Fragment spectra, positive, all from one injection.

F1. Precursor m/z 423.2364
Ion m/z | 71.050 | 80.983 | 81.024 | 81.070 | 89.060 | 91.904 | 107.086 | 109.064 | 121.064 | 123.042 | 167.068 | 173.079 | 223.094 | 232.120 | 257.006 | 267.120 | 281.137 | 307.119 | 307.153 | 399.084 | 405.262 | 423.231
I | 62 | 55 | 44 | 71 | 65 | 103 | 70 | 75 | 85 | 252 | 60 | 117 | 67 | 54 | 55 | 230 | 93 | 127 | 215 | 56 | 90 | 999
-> By mass alone: 107.086 C8H11+, 89.060 C4H9O2+, 81.070 C6H9+. Possible markers: 89.060 (polyethylene glycol unit). Formula candidates: C21H36NaO7+ 0.09. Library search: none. It comes off at 209 s.

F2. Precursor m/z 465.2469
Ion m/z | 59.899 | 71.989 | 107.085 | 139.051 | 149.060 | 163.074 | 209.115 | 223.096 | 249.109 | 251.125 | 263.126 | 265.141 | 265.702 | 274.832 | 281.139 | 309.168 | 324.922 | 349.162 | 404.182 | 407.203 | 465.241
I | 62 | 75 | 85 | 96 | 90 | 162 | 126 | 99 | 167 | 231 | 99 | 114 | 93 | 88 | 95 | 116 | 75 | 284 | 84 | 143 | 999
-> By mass alone: 139.051 C6H7N2O2+, 107.085 C8H11+. Formula candidates: C21H33N6O6+ 0.10. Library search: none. It comes off at 210 s.

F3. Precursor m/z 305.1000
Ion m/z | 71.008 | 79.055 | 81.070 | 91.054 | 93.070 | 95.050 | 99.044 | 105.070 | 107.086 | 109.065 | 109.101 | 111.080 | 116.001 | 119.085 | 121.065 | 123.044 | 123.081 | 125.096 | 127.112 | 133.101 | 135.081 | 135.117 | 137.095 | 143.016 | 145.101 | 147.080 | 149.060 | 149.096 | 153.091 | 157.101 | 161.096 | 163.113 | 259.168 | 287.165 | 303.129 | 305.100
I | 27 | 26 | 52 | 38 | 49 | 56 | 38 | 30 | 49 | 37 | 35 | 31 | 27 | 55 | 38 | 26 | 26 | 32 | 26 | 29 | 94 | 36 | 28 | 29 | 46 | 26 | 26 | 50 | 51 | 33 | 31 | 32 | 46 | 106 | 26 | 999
ann | - | C6H7+ | C6H9+ | C7H7+ | C7H9+ | C6H7O+ | C5H7O2+ | C8H9+ | C8H11+ | C7H9O+ | C8H13+ | C7H11O+ | - | C9H11+ | C8H9O+ | C7H7O2+ | C8H11O+ | C8H13O+ | C8H15O+ | C10H13+ | C9H11O+ | C10H15+ | - | - | C11H13+ | C10H11O+ | C9H9O2+ | C10H13O+ | C9H13O2+ | C12H13+ | C11H13O+ | C11H15O+ | - | - | - | C14H18NaO6+ (precursor)
-> Best ion formula, uncertain: C14H18NaO6+. A better scan would help confirm this. It comes off at 210 s.
Candidates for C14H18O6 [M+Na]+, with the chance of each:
  diethyl 2,5-dioxobicyclo[2.2.2]octane-1,4-dicarboxylate, CCOC(=O)C12CCC(C(=O)OCC)(CC1=O)C(=O)C2: 0.15
  none of these: 0.85

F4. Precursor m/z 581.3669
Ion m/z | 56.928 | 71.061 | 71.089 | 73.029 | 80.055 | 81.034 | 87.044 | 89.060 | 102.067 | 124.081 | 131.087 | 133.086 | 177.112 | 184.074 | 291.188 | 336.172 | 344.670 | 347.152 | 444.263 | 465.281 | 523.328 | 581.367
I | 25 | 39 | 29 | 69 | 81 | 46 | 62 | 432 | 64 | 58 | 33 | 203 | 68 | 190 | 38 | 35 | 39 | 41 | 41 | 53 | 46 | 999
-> By mass alone: 133.086 C6H13O3+, 89.060 C4H9O2+, 87.044 C4H7O2+, 81.034 C5H5O+, 73.029 C3H5O2+. Possible markers: 133.086 (polyethylene glycol unit), 89.060 (polyethylene glycol unit). No confident formula. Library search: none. It comes off at 212 s.

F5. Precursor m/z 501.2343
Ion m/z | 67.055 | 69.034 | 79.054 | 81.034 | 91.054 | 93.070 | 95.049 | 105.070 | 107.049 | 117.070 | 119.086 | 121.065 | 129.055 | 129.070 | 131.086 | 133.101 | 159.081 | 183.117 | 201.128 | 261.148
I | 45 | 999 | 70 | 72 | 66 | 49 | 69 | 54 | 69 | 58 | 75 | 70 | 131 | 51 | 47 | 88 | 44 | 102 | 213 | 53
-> Formula candidates: C24H37O11+ 0.57; C25H33N4O7+ 0.20. Assuming C24H37O11+: peaks explained: 261.148 C16H21O3+, 201.128 C14H17O+, 183.117 C14H15+, 159.081 C11H11O+, 133.101 C10H13+, 131.086 C10H11+, 129.070 C10H9+, 129.055 C6H9O3+, 121.065 C8H9O+, 119.086 C9H11+, 117.070 C9H9+, 107.049 C7H7O+, 105.070 C8H9+, 95.049 C6H7O+, 93.070 C7H9+, 91.054 C7H7+, 81.034 C5H5O+, 79.054 C6H7+, 69.034 C4H5O+, 67.055 C5H7+. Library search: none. It comes off at 214 s.

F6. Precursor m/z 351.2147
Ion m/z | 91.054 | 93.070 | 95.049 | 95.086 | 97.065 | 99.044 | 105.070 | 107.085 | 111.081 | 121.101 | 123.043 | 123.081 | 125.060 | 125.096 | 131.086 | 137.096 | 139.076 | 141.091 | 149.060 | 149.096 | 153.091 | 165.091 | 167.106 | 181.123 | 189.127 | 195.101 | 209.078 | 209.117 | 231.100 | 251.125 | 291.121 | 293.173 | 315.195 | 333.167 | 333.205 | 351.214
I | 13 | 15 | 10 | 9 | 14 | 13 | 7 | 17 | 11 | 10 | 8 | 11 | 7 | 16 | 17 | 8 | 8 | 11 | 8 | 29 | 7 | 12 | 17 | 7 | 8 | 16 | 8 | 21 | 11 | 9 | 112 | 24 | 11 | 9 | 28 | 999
ann | C7H7+ | C7H9+ | C6H7O+ | C7H11+ | C6H9O+ | C5H7O2+ | C8H9+ | C8H11+ | C7H11O+ | C9H13+ | C5H8NaO2+ | C8H11O+ | C7H9O2+ | C8H13O+ | C10H11+ | C9H13O+ | C8H11O2+ | C8H13O2+ | C9H9O2+ | C10H13O+ | C9H13O2+ | C10H13O2+ | C10H15O2+ | C11H17O2+ | - | C11H15O3+ | C9H14NaO4+ | C12H17O3+ | - | C12H20NaO4+ | - | C15H26NaO4+ (loss of C3H6O) | - | - | C18H30NaO4+ (loss of H2O) | C18H32NaO5+ (precursor)
-> Best ion formula, uncertain: C18H32NaO5+. Another ion of the same compound would help confirm this. It comes off at 215 s.

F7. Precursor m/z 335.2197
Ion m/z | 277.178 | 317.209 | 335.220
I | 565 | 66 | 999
ann | C15H26NaO3+ (loss of C3H6O) | C18H30NaO3+ (loss of H2O) | C18H32NaO4+ (precursor)
-> Composition C18H32NaO4+; not identified further. A better scan would help confirm this. It comes off at 216 s.
Candidates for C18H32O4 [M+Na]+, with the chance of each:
  CC(C)=CCCC(C)(O)C1CCC(C)(C2COC(C)(C)O2)O1: 0.13
  none of these: 0.87

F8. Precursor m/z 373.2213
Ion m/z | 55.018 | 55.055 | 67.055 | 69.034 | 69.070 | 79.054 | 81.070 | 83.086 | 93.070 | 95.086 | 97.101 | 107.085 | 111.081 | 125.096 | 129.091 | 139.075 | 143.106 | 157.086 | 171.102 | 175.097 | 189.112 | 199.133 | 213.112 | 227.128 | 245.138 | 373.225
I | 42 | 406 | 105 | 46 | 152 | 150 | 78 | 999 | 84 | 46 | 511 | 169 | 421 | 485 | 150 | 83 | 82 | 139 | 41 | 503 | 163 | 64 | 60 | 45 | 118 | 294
ann | C3H3O+ | C4H7+ | C5H7+ | C4H5O+ | C5H9+ | C6H7+ | C6H9+ | C6H11+ | C7H9+ | C7H11+ | C7H13+ | C8H11+ | C7H11O+ | C8H13O+ | C7H13O2+ | C8H11O2+ | C8H15O2+ | C8H13O3+ | C9H15O3+ | C8H15O4+ | C9H17O4+ | C11H19O3+ | C11H17O4+ | C12H19O4+ | C12H21O5+ | C19H33O7+ (precursor)
-> Best ion formula, uncertain: C19H33O7+. It comes off at 217 s.

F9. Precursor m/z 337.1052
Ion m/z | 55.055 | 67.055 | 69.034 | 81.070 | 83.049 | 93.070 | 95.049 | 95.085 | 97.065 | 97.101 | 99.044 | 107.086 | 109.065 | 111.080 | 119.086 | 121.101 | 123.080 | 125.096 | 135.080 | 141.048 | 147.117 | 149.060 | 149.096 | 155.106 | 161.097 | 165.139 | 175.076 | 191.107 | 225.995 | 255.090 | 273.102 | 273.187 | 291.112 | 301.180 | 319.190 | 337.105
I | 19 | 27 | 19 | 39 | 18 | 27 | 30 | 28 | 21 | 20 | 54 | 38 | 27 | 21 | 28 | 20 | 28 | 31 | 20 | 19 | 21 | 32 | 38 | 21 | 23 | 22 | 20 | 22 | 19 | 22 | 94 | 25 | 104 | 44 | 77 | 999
ann | C4H7+ | C5H7+ | C4H5O+ | C6H9+ | C5H7O+ | C7H9+ | C6H7O+ | C7H11+ | C6H9O+ | C7H13+ | C5H7O2+ | C8H11+ | C7H9O+ | C7H11O+ | C9H11+ | C9H13+ | C8H11O+ | C8H13O+ | C9H11O+ | - | C11H15+ | C9H9O2+ | C10H13O+ | - | C11H13O+ | - | C11H11O2+ | C12H15O2+ | - | - | - | - | - | - | - | C18H18NaO5+ (precursor)
-> Best ion formula, uncertain: C18H18NaO5+. The call may need more than this one scan. It comes off at 218 s.

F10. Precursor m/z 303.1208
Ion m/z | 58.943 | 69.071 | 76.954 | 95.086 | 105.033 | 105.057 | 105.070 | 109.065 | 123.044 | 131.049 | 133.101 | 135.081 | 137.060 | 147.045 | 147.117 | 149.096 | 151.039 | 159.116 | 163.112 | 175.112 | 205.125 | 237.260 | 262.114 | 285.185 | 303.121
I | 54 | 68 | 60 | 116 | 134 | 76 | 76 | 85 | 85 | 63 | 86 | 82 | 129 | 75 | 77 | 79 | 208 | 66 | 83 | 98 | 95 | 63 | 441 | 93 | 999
ann | - | C5H9+ | - | C7H11+ | C7H5O+ | - | C8H9+ | C7H9O+ | C7H7O2+ | C9H7O+ | C10H13+ | C9H11O+ | C8H9O2+ | C9H7O2+ | C11H15+ | C10H13O+ | C8H7O3+ | C12H15+ | C11H15O+ | C12H15O+ | - | - | - | - | C15H20NaO5+ (precursor)
-> Best ion formula, uncertain: C15H20NaO5+. It comes off at 218 s.
Candidates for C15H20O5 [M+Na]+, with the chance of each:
  Phaseic acid, CC(C=CC1(O)C2(C)COC1(C)CC(=O)C2)=CC(=O)O: 0.22
  none of these: 0.78

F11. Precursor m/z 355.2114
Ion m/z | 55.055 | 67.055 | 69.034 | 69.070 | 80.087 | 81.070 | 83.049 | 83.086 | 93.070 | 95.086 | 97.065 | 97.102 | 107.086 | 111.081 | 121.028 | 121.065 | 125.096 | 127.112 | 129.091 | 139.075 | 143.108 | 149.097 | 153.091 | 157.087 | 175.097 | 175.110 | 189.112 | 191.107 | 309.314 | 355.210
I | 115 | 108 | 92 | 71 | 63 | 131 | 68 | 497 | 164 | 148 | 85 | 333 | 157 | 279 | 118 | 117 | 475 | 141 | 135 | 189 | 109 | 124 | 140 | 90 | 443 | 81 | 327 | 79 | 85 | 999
ann | C4H7+ | C5H7+ | C4H5O+ | C5H9+ | - | C6H9+ | C5H7O+ | C6H11+ | C7H9+ | C7H11+ | C6H9O+ | C7H13+ | C8H11+ | C7H11O+ | C7H5O2+ | C8H9O+ | C8H13O+ | C8H15O+ | C7H13O2+ | C8H11O2+ | C8H15O2+ | C10H13O+ | C9H13O2+ | - | C8H15O4+ | - | C9H17O4+ | C12H15O2+ | - | C19H31O6+ (precursor)
-> Best ion formula, uncertain: C19H31O6+. It comes off at 219 s.

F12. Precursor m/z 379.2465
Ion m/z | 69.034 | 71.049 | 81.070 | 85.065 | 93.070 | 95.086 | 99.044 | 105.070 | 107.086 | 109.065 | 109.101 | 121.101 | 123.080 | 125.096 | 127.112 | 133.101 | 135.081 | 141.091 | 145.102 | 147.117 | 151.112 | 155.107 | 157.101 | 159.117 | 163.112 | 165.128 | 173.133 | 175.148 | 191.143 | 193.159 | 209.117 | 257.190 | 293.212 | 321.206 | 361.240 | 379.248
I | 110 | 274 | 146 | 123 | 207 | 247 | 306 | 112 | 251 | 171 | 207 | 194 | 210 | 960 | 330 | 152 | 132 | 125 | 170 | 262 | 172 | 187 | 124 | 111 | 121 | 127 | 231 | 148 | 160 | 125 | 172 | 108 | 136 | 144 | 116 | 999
ann | C4H5O+ | C4H7O+ | C6H9+ | C5H9O+ | C7H9+ | C7H11+ | C5H7O2+ | C8H9+ | C8H11+ | C7H9O+ | C8H13+ | C9H13+ | C8H11O+ | C8H13O+ | C8H15O+ | C10H13+ | C9H11O+ | C8H13O2+ | C11H13+ | C11H15+ | C10H15O+ | C9H15O2+ | C12H13+ | C12H15+ | C11H15O+ | C11H17O+ | C13H17+ | C13H19+ | C13H19O+ | C13H21O+ | C12H17O3+ | C18H25O+ | C18H29O3+ (loss of C4H6O2) | C19H29O4+ (loss of C3H6O) | - | C22H35O5+ (precursor)
-> Ion C22H35O5+, likely [M+H]+ of C22H34O5; structure open. It comes off at 219 s.

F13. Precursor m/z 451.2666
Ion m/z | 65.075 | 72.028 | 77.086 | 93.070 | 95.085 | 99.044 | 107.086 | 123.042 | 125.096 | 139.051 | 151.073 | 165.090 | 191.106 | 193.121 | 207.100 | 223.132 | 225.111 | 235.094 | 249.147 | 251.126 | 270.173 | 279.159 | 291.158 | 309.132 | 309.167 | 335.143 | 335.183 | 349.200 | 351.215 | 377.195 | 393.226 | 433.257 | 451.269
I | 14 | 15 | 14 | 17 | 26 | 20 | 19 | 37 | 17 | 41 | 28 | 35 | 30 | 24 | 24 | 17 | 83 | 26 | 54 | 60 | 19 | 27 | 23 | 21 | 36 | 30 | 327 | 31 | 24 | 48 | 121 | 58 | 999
ann | - | - | - | C7H9+ | C7H11+ | C5H7O2+ | C8H11+ | C5H8NaO2+ | C8H13O+ | - | C7H12NaO2+ | C8H14NaO2+ | - | C10H18NaO2+ | C10H16NaO3+ | C11H20NaO3+ | C10H18NaO4+ | C11H16NaO4+ | C13H22NaO3+ | C12H20NaO4+ | - | C16H23O4+ | - | - | C15H26NaO5+ | - | C17H28NaO5+ | - | C18H32NaO5+ | - | - | C23H38NaO6+ (loss of H2O) | C23H40NaO7+ (precursor)
-> Best ion formula, uncertain: C23H40NaO7+. A better scan would help confirm this. It comes off at 219 s.

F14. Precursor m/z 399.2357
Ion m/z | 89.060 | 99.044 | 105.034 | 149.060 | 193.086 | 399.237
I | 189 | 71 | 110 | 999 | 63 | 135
ann | C4H9O2+ | C5H7O2+ | C7H5O+ | C9H9O2+ | C11H13O3+ | C19H36NaO7+ (precursor)
-> Ion C19H36NaO7+, likely [M+Na]+ of C19H36O7; structure open. A better scan would help confirm this. It comes off at 220 s.

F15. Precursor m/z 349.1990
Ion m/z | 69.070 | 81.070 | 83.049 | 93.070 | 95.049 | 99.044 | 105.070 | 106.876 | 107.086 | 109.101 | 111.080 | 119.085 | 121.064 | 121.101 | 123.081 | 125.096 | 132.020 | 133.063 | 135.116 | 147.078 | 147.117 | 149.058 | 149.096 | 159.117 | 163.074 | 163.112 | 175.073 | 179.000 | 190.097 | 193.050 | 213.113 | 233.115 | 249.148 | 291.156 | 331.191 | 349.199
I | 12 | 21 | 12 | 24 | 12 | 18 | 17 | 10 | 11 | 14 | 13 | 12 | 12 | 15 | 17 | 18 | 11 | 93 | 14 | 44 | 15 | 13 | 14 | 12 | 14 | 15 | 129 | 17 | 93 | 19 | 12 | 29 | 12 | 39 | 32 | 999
ann | C5H9+ | C6H9+ | C5H7O+ | C7H9+ | C6H7O+ | C5H7O2+ | C8H9+ | - | C8H11+ | C8H13+ | C7H11O+ | C9H11+ | C8H9O+ | C9H13+ | C8H11O+ | C8H13O+ | - | C7H10NaO+ | C10H15+ | C8H12NaO+ | C11H15+ | C7H10NaO2+ | C10H13O+ | C12H15+ | C8H12NaO2+ | C11H15O+ | C9H12NaO2+ | - | - | - | C11H17O4+ | C12H18NaO3+ | C15H21O3+ | C15H24NaO4+ (loss of C3H6O) | - | C18H30NaO5+ (precursor)
-> Ion C18H30NaO5+, likely [M+Na]+ of C18H30O5; structure open. Another ion of the same compound would help confirm this. It comes off at 220 s.

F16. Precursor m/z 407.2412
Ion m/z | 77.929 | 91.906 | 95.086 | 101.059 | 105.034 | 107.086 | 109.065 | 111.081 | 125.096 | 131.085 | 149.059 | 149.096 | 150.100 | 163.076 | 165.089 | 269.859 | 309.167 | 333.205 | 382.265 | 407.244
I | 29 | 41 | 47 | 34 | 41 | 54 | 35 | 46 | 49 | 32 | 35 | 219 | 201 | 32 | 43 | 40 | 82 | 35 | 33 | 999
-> By mass alone: 149.096 C10H13O+, 131.085 C10H11+, 125.096 C8H13O+, 111.081 C7H11O+, 109.065 C7H9O+, 107.086 C8H11+, 95.086 C7H11+. No confident formula. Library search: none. It comes off at 222 s.

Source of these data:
Source: Homo sapiens
Instrument: Q Exactive
This injection: treatment: bacteriophage therapy with antibiotics; extract: ethanol-water (1:1); material: skin swab; method: C18 reverse phase, positive ESI, Q Exactive; clinical group: Staphylococcus aureus device infection; time: day 13
Title: Bacteriophage
Accession: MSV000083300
